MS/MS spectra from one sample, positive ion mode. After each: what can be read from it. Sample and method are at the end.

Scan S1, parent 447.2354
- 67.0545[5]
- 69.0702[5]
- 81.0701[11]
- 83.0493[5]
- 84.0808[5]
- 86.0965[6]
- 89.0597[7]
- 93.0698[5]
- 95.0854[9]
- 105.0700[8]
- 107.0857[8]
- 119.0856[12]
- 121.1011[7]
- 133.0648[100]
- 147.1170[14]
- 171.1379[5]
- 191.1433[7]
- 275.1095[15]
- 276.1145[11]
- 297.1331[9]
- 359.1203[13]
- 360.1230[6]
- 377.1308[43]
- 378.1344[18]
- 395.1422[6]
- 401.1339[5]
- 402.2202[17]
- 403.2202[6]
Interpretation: Fragments with one fitting formula: 171.1379 C10H19O2+, 147.1170 C11H15+, 121.1011 C9H13+, 119.0856 C9H11+, 107.0857 C8H11+, 105.0700 C8H9+, 95.0854 C7H11+, 93.0698 C7H9+, 89.0597 C4H9O2+, 86.0965 C5H12N+, 83.0493 C5H7O+, 81.0701 C6H9+. No formula scored well. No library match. Retention time: 5.2 min.

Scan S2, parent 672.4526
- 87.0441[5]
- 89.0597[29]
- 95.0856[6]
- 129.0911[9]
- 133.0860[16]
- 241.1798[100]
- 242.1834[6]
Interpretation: Ion C32H66NO13+, likely [M+NH4]+ of C32H62O13; structure open. Retention time: 5.2 min.
Annotated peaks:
87.0441 C4H7O2+
89.0597 C4H9O2+
95.0856 C7H11+
129.0911 C7H13O2+
241.1798 C14H25O3+

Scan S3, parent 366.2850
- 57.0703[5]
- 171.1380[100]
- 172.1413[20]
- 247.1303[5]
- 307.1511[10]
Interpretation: [M+NH4]+ of C18H36O6, probably 2-[2-[2-(2-ethoxyethoxy)ethoxy]ethoxy]ethyl octanoate, CCCCCCCC(=O)OCCOCCOCCOCCOCC. Class: Fatty Acyls. Retention time: 5.1 min.
Chance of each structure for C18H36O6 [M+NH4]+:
2-[2-[2-(2-ethoxyethoxy)ethoxy]ethoxy]ethyl octanoate, CCCCCCCC(=O)OCCOCCOCCOCCOCC: 74%
not listed: 26%
Annotated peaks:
57.0703 C4H9+
171.1380 C10H19O2+

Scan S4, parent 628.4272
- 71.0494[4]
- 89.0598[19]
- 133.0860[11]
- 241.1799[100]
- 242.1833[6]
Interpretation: Ion C30H62NO12+, likely [M+NH4]+ of C30H58O12; structure open. Retention time: 5.1 min.
Annotated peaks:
71.0494 C4H7O+
89.0598 C4H9O2+
241.1799 C14H25O3+

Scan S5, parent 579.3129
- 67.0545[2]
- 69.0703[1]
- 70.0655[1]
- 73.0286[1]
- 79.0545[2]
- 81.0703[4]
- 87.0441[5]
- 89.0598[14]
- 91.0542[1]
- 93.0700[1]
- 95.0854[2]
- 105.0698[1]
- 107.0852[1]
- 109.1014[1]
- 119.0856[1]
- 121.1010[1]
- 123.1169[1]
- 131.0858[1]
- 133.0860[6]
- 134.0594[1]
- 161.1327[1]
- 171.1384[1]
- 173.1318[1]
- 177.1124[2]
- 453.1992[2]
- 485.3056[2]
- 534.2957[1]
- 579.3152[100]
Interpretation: Tentative composition C26H47N2O12+. This ion alone may not settle the call. Retention time: 5.3 min.
Annotated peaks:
67.0545 C5H7+
69.0703 C5H9+
70.0655 C4H8N+
73.0286 C3H5O2+
79.0545 C6H7+
81.0703 C6H9+
87.0441 C4H7O2+
89.0598 C4H9O2+
91.0542 C7H7+
93.0700 C7H9+
95.0854 C7H11+
105.0698 C8H9+
107.0852 C8H11+
109.1014 C8H13+
119.0856 C9H11+
121.1010 C9H13+
123.1169 C9H15+
131.0858 C10H11+
134.0594 C8H8NO+
161.1327 C12H17+
171.1384 C10H19O2+
173.1318 C13H17+
177.1124 C8H17O4+
579.3152 C26H47N2O12+ (precursor)

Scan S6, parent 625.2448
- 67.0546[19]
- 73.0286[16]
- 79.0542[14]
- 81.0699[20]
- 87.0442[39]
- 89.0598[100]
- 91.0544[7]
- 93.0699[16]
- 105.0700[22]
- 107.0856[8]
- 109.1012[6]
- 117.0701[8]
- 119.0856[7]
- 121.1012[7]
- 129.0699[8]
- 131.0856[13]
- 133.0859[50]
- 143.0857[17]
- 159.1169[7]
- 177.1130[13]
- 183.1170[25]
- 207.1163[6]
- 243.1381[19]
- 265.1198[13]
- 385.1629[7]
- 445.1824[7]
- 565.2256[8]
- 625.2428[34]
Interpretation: Fragments with one fitting formula: 159.1169 C12H15+, 143.0857 C11H11+, 131.0856 C10H11+, 129.0699 C10H9+, 121.1012 C9H13+, 119.0856 C9H11+, 117.0701 C9H9+, 109.1012 C8H13+, 107.0856 C8H11+, 105.0700 C8H9+, 93.0699 C7H9+, 91.0544 C7H7+, 89.0598 C4H9O2+, 87.0442 C4H7O2+, 81.0699 C6H9+, 79.0542 C6H7+, 73.0286 C3H5O2+, 67.0546 C5H7+. Commonly read as 89.0598 (polyethylene glycol unit), though other structures fit. Ranked ion formulas (unconfirmed): C28H42NaO14+ (score 0.08, explains 96%). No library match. Retention time: 5.2 min.

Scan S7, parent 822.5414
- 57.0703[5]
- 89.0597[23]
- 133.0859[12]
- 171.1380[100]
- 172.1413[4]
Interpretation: [M+NH4]+ of C38H76O17, probably CCCCCCCC(=O)OCCOCCOCCOCCOCCOCCOCCOCCOCCOCCOCCOCCOCCOCCOCCO. Class: Fatty Acyls. Retention time: 5.3 min.
Chance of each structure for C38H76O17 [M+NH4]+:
CCCCCCCC(=O)OCCOCCOCCOCCOCCOCCOCCOCCOCCOCCOCCOCCOCCOCCOCCO: 73%
CCCCC(CC)C(=O)OCCOCCOCCOCCOCCOCCOCCOCCOCCOCCOCCOCCOCCOCCOCCO: 4%
not listed: 23%
Annotated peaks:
57.0703 C4H9+
89.0597 C4H9O2+
171.1380 C10H19O2+

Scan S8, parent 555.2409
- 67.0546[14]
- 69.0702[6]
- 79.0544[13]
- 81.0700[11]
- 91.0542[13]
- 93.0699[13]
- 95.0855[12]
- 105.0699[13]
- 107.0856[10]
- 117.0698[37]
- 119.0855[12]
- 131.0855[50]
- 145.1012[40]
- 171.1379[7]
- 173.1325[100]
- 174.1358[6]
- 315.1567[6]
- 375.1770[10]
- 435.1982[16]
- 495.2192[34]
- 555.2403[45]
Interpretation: Ion C25H40NaO12+, likely [M+Na]+ of C25H40O12; structure open. This ion alone may not settle the call. Retention time: 5.4 min.
Annotated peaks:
67.0546 C5H7+
69.0702 C5H9+
79.0544 C6H7+
81.0700 C6H9+
91.0542 C7H7+
93.0699 C7H9+
95.0855 C7H11+
105.0699 C8H9+
107.0856 C8H11+
117.0698 C9H9+
119.0855 C9H11+
131.0855 C10H11+
145.1012 C11H13+
171.1379 C10H19O2+
173.1325 C13H17+
315.1567 C17H24NaO4+
375.1770 C19H28NaO6+
435.1982 C21H32NaO8+
495.2192 C23H36NaO10+
555.2403 C25H40NaO12+ (precursor)

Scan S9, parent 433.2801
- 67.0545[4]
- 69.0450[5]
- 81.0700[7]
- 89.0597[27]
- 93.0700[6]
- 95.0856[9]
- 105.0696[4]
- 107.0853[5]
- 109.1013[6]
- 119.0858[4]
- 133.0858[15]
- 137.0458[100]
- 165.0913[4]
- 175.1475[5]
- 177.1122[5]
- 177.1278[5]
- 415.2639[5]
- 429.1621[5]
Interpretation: Tentative composition C23H37N4O4+. Retention time: 5.1 min.
Annotated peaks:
67.0545 C5H7+
69.0450 C3H5N2+
81.0700 C6H9+
93.0700 C7H9+
95.0856 C7H11+
105.0696 C8H9+
107.0853 C8H11+
109.1013 C8H13+
119.0858 C9H11+
137.0458 C5H5N4O+
165.0913 C10H13O2+
175.1475 C13H19+
177.1278 C12H17O+

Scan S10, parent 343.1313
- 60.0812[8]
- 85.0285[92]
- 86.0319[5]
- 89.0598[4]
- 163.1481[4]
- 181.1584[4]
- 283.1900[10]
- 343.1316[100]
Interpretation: Fragments with one fitting formula: 85.0285 C4H5O2+, 60.0812 C3H10N+. Commonly read as 85.0285 (the acylcarnitine marker), though other structures fit. Ranked ion formulas (unconfirmed): C15H23N2O5S+ (score 0.10, explains 84%). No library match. Retention time: 5.4 min.

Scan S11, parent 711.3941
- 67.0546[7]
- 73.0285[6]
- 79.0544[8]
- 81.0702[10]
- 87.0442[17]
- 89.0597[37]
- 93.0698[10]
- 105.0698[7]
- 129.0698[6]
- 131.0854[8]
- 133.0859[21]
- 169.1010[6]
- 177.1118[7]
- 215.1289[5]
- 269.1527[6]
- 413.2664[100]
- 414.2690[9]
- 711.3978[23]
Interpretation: Fragments with one fitting formula: 169.1010 C13H13+, 131.0854 C10H11+, 129.0698 C10H9+, 105.0698 C8H9+, 93.0698 C7H9+, 89.0597 C4H9O2+, 87.0442 C4H7O2+, 81.0702 C6H9+, 79.0544 C6H7+, 73.0285 C3H5O2+, 67.0546 C5H7+. Commonly read as 89.0597 (polyethylene glycol unit), though other structures fit. No formula scored well. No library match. Retention time: 5.3 min.

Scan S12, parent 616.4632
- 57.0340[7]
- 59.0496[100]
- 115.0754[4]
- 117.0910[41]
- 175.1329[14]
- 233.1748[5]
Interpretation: [M+NH4]+ of C30H62O11, probably PPG (10), CC(O)COC(C)COC(C)COC(C)COC(C)COC(C)COC(C)COC(C)COC(C)COC(C)CO. Class: Organooxygen compounds. Retention time: 5.2 min.
Chance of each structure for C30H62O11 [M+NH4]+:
PPG (10), CC(O)COC(C)COC(C)COC(C)COC(C)COC(C)COC(C)COC(C)COC(C)COC(C)CO: 81%
CC(O)COC(C)COC(C)COC(C)COC(C)COCC(C)OCC(C)OCC(C)OCC(C)OCC(C)O: 6%
not listed: 13%
Annotated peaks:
57.0340 C3H5O+
59.0496 C3H7O+
115.0754 C6H11O2+
117.0910 C6H13O2+
175.1329 C9H19O3+
233.1748 C12H25O4+

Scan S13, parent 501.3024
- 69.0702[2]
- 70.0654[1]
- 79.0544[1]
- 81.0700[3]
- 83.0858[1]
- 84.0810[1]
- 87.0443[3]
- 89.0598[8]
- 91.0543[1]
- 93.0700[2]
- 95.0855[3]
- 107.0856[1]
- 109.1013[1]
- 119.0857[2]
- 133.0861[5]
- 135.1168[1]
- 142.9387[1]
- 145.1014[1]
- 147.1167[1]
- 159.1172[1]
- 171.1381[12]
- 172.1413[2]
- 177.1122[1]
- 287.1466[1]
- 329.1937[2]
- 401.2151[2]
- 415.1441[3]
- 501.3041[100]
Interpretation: Fragments with one fitting formula: 171.1381 C10H19O2+, 159.1172 C12H15+, 147.1167 C11H15+, 145.1014 C11H13+, 135.1168 C10H15+, 119.0857 C9H11+, 109.1013 C8H13+, 107.0856 C8H11+, 95.0855 C7H11+, 93.0700 C7H9+, 91.0543 C7H7+, 89.0598 C4H9O2+, 87.0443 C4H7O2+, 84.0810 C5H10N+, 83.0858 C6H11+, 81.0700 C6H9+, 79.0544 C6H7+, 70.0654 C4H8N+, 69.0702 C5H9+. Commonly read as 89.0598 (polyethylene glycol unit), though other structures fit. No formula scored well. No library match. Retention time: 5.2 min.

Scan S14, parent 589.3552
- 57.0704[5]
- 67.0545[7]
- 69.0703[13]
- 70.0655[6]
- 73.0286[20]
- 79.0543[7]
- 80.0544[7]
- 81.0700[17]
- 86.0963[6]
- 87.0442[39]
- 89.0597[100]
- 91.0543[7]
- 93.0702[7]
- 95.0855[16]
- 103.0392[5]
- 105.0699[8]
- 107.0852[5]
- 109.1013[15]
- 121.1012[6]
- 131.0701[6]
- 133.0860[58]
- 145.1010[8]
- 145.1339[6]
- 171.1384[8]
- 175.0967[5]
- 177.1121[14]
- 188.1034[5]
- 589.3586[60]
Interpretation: Fragments with one fitting formula: 171.1384 C10H19O2+, 145.1339 C7H17N2O+, 145.1010 C11H13+, 131.0701 C6H11O3+, 121.1012 C9H13+, 109.1013 C8H13+, 105.0699 C8H9+, 103.0392 C4H7O3+, 95.0855 C7H11+, 93.0702 C7H9+, 91.0543 C7H7+, 89.0597 C4H9O2+, 87.0442 C4H7O2+, 86.0963 C5H12N+, 81.0700 C6H9+, 79.0543 C6H7+, 73.0286 C3H5O2+, 70.0655 C4H8N+, 69.0703 C5H9+, 67.0545 C5H7+. Commonly read as 89.0597 (polyethylene glycol unit), though other structures fit. Ranked ion formulas (unconfirmed): C26H49N6O9+ (score 0.15, explains 97%); C30H53O11+ (score 0.09, explains 90%). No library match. Retention time: 5.2 min.

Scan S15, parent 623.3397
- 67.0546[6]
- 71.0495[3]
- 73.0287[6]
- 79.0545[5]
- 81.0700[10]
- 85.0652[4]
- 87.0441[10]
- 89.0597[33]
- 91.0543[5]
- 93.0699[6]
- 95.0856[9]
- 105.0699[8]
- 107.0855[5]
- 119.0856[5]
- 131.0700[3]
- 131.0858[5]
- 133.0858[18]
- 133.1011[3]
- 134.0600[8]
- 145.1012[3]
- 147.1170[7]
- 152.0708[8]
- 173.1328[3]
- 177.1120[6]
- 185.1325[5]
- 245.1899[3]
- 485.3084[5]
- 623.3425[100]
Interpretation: Fragments with one fitting formula: 173.1328 C13H17+, 152.0708 C8H10NO2+, 147.1170 C11H15+, 145.1012 C11H13+, 131.0858 C10H11+, 119.0856 C9H11+, 107.0855 C8H11+, 105.0699 C8H9+, 95.0856 C7H11+, 93.0699 C7H9+, 91.0543 C7H7+, 89.0597 C4H9O2+, 87.0441 C4H7O2+, 85.0652 C5H9O+, 81.0700 C6H9+, 79.0545 C6H7+, 73.0287 C3H5O2+, 71.0495 C4H7O+, 67.0546 C5H7+. Commonly read as 91.0543 (benzyl or tropylium), 89.0597 (polyethylene glycol unit), though other structures fit. No formula scored well. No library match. Retention time: 5.3 min.

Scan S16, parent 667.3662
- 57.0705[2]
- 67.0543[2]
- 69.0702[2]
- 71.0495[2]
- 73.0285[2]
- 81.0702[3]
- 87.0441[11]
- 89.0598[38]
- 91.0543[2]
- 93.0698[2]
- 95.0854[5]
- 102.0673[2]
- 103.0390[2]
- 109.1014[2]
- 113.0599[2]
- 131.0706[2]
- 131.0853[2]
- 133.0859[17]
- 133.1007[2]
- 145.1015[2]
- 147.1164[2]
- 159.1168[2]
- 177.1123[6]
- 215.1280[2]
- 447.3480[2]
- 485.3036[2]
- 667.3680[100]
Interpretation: Fragments with one fitting formula: 131.0853 C10H11+, 95.0854 C7H11+, 93.0698 C7H9+, 91.0543 C7H7+, 89.0598 C4H9O2+, 87.0441 C4H7O2+, 81.0702 C6H9+, 73.0285 C3H5O2+, 67.0543 C5H7+. Commonly read as 89.0598 (polyethylene glycol unit), though other structures fit. Ranked ion formulas (unconfirmed): C35H55O12+ (score 0.18, explains 100%). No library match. Retention time: 5.3 min.

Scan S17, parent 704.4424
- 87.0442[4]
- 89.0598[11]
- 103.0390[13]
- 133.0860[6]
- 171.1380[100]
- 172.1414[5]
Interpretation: [M+NH4]+ of C32H62O15; best candidate, uncertain: CCCCCCCC(=O)OCCOCCOCCOCCOCCOCCOCCOCCOCCOCCOCCOCC(=O)O. Class: Carboxylic acids and derivatives. Retention time: 5.4 min.
Chance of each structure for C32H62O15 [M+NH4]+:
CCCCCCCC(=O)OCCOCCOCCOCCOCCOCCOCCOCCOCCOCCOCCOCC(=O)O: 54%
CCCCCCCC(=O)OCCOC(=O)COCCOCCOCCOCCOCCOCCOCCOCCOCCOCCO (in silico): 3%
not listed: 43%
Annotated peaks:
87.0442 C4H7O2+
89.0598 C4H9O2+
103.0390 C4H7O3+
171.1380 C10H19O2+

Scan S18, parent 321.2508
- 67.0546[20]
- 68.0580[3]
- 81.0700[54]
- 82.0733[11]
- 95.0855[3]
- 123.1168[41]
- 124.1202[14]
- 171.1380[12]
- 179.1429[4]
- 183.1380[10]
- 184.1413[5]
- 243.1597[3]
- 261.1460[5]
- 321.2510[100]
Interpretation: Ion C17H34N2NaO2+, likely [M+Na]+ of C17H34N2O2; structure open. This ion alone may not settle the call. Retention time: 5.2 min.
Annotated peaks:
67.0546 C5H7+
81.0700 C6H9+
95.0855 C7H11+
123.1168 C9H15+
171.1380 C10H19O2+
179.1429 C12H19O+
183.1380 C11H19O2+
321.2510 C17H34N2NaO2+ (precursor)

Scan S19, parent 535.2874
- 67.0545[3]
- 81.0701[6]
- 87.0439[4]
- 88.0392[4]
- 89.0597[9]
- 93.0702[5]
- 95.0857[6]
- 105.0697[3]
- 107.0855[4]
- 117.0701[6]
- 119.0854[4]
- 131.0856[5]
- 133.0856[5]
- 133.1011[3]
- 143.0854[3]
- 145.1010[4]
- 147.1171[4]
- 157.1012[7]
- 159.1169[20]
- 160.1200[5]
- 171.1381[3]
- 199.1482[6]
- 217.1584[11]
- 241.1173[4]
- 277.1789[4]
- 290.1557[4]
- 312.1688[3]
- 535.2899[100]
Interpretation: Fragments with one fitting formula: 171.1381 C10H19O2+, 159.1169 C12H15+, 157.1012 C12H13+, 147.1171 C11H15+, 145.1010 C11H13+, 143.0854 C11H11+, 131.0856 C10H11+, 119.0854 C9H11+, 117.0701 C9H9+, 107.0855 C8H11+, 105.0697 C8H9+, 95.0857 C7H11+, 93.0702 C7H9+, 89.0597 C4H9O2+, 88.0392 C3H6NO2+, 87.0439 C4H7O2+, 81.0701 C6H9+, 67.0545 C5H7+. Commonly read as 89.0597 (polyethylene glycol unit), though other structures fit. Ranked ion formulas (unconfirmed): C24H43N2O11+ (score 0.13, explains 96%). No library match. Retention time: 5.2 min.

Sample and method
Source: Homo sapiens
MS platform: Q Exactive
Study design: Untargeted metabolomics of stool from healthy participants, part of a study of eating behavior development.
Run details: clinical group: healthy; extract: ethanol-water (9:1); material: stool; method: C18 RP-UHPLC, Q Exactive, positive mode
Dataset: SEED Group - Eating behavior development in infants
